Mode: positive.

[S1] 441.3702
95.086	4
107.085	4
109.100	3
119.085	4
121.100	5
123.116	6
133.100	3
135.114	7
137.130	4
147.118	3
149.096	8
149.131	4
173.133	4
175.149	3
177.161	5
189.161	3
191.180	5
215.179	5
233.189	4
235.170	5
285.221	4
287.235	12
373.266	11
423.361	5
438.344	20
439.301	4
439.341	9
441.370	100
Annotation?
Composition C30H49O2+; not identified further. A better scan would help confirm this. Retention time: 8.9 min.
Ranked candidates for C30H48O2 [M+H]+: 0.18 11-oxo-alpha-amyrin, CC1CCC2(C)CCC3(C)C(=CC(=O)C4C5(C)CCC(O)C(C)(C)C5CCC43C)C2C1C; 0.03 11-oxo-beta-amyrin, CC1(C)CCC2(C)CCC3(C)C(=CC(=O)C4C5(C)CCC(O)C(C)(C)C5CCC43C)C2C1; 0.79 not listed
Fragment ions: m/z 95.086 C7H11+; m/z 107.085 C8H11+; m/z 109.100 C8H13+; m/z 119.085 C9H11+; m/z 121.100 C9H13+; m/z 123.116 C9H15+; m/z 133.100 C10H13+; m/z 147.118 C11H15+; m/z 149.096 C10H13O+; m/z 149.131 C11H17+; m/z 173.133 C13H17+; m/z 175.149 C13H19+; m/z 191.180 C14H23+; m/z 215.179 C16H23+; m/z 233.189 C16H25O+; m/z 235.170 C15H23O2+; m/z 285.221 C20H29O+ (C10H20O lost); m/z 287.235 C20H31O+ (C10H18O lost); m/z 423.361 C30H47O+ (H2O lost); m/z 441.370 C30H49O2+ (precursor)

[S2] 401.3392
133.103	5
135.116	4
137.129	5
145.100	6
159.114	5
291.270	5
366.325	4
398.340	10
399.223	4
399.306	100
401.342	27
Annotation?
Ion formula probably C27H45O2+. A better scan would help confirm this. Much of the strong signal is not assigned to this ion. Retention time: 8.9 min.

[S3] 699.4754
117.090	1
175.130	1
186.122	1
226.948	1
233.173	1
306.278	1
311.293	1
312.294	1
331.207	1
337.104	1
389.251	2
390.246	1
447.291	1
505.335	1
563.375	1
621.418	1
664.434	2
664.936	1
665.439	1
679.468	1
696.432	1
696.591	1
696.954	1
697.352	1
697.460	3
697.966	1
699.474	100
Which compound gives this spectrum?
Ion formula probably C38H69NO8P+. What was isolated is the M+1 isotope of that ion. Retention time: 9.0 min.

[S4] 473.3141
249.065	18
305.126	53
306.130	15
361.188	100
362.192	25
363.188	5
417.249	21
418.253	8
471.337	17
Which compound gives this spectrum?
Mass differences fit C4H8 to 417.249. Candidate ion formulas, none certain: C25H45O8+ 0.22. Retention time: 9.3 min.

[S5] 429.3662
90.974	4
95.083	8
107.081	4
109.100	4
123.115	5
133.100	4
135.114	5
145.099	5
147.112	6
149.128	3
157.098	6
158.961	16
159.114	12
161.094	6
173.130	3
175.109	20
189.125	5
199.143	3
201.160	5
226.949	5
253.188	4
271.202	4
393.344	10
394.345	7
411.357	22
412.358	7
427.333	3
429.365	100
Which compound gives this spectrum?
Mass differences fit H2O to 411.357, 2 H2O to 393.344. Retention time: 9.4 min.

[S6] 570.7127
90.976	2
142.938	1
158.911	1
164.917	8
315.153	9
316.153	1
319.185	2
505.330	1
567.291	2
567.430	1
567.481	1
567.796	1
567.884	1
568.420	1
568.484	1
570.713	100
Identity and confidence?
Likely inorganic or metal-containing ion. A better scan would help confirm this. Retention time: 10.0 min.

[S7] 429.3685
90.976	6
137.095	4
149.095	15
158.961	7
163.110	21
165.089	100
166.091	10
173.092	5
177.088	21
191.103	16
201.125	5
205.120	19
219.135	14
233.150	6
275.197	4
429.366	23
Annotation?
Ion formula probably C29H49O2+. A better scan would help confirm this. Much of the strong signal is not assigned to this ion. Retention time: 10.1 min.

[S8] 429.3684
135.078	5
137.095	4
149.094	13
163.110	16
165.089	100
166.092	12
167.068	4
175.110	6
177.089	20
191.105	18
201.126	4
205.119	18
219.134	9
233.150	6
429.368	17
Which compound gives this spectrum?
Ion formula probably C29H49O2+. A better scan would help confirm this. Much of the strong signal is not assigned to this ion. Retention time: 10.1 min.

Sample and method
Organism or sample type: Homo sapiens
Mass spectrometer: impact
Run details: material: feces; method: C18 reverse phase, positive ESI, Bruker Maxis Impact; clinical group: type 1 diabetes; extract: methanol-water (1:1)
Data set: SEED Grants - - Fecal
Keywords: GNPS, SEED Grants, Metabolomics, Fecal
MassIVE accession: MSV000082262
